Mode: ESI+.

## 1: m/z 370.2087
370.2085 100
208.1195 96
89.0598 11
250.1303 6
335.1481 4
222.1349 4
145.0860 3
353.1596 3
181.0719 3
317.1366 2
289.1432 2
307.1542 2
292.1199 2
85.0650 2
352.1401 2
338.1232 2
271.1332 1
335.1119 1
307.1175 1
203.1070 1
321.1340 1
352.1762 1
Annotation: Fragments with one fitting formula: 89.0598 C4H9O2+. RT 5.4 min.

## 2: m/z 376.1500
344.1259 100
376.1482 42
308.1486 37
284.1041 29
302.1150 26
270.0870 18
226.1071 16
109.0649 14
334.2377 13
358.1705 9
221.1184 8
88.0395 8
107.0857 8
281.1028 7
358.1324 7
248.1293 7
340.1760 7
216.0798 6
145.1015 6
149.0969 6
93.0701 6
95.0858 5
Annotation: Fragments with one fitting formula: 145.1015 C11H13+, 109.0649 C7H9O+, 107.0857 C8H11+, 95.0858 C7H11+, 93.0701 C7H9+, 88.0395 C3H6NO2+. RT 5.5 min.

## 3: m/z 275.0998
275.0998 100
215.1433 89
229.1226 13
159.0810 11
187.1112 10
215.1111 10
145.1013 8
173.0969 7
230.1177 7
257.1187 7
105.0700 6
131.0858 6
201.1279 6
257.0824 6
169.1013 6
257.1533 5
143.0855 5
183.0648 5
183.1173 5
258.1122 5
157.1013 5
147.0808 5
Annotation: The ion is C12H16N2NaO4+. This ion alone may not settle the call. RT 5.6 min.

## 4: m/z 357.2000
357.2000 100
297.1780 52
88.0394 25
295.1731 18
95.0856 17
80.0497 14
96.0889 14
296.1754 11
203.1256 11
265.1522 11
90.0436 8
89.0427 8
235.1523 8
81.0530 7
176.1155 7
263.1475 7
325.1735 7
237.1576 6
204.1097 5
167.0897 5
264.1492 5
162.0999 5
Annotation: Losses from the precursor: CH4O to 325.1735. Fragments with one fitting formula: 95.0856 C7H11+, 88.0394 C3H6NO2+, 80.0497 C5H6N+. RT 5.6 min.

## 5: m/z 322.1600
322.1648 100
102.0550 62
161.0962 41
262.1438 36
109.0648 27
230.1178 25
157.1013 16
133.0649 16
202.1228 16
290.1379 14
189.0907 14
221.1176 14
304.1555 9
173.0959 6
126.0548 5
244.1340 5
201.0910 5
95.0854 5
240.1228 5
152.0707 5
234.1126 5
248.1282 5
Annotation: Fragments with one fitting formula: 157.1013 C12H13+, 152.0707 C8H10NO2+, 126.0548 C6H8NO2+, 109.0648 C7H9O+, 102.0550 C4H8NO2+, 95.0854 C7H11+. RT 5.7 min.

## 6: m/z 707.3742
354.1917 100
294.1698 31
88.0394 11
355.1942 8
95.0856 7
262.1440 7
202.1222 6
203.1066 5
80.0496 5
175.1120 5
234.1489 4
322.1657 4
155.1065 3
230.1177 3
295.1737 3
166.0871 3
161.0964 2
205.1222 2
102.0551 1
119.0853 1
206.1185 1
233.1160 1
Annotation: C36H55N2O12+; most likely C18H27NO6 as [2M+H]+. No structure assigned. This ion alone may not settle the call. RT 5.7 min.
Annotated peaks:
  354.1917 C18H28NO6+
  294.1698 C16H24NO4+
  262.1440 C15H20NO3+
  234.1489 C14H20NO2+
  203.1066 C13H15O2+
  202.1222 C13H16NO+
  175.1120 C12H15O+
  95.0856 C7H11+
  88.0394 C3H6NO2+
  80.0496 C5H6N+

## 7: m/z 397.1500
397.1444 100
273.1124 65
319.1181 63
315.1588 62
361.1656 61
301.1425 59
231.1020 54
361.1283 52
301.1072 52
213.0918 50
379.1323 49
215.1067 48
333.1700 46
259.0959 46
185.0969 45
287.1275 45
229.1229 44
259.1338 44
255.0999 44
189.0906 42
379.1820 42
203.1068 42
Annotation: Probably not a sample metabolite as such: calcium adduct ion, CaC16H30O7Na+. RT 5.7 min.

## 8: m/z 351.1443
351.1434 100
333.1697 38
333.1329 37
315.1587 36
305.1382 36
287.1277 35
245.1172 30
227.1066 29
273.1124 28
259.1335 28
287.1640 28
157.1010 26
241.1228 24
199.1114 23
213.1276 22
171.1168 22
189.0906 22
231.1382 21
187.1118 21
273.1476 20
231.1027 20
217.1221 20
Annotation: C18H23O7+; most likely C18H22O7 as [M+H]+. No structure assigned. RT 5.9 min.
Annotated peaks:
  351.1434 C18H23O7+ (precursor)
  333.1329 C18H21O6+ (loss of H2O)
  305.1382 C17H21O5+ (loss of CH2O2)
  287.1277 C17H19O4+ (loss of CH2O2 + H2O)
  273.1124 C16H17O4+ (loss of C2H6O3)
  259.1335 C16H19O3+ (loss of C2H4O4)
  245.1172 C15H17O3+
  241.1228 C16H17O2+
  231.1382 C15H19O2+
  227.1066 C15H15O2+
  217.1221 C14H17O2+
  213.1276 C15H17O+
  199.1114 C14H15O+
  189.0906 C12H13O2+
  187.1118 C13H15O+
  171.1168 C13H15+
  157.1010 C12H13+

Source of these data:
Source given for the study: environmental samples
MS platform: Q Exactive
Run details: method: C18 reverse phase, positive ESI, Q Exactive; extract: PPL solid-phase extraction, methanol elution; latitude and longitude as deposited: 34.85 N, 121.57 W; material: seawater dissolved organic matter
Title: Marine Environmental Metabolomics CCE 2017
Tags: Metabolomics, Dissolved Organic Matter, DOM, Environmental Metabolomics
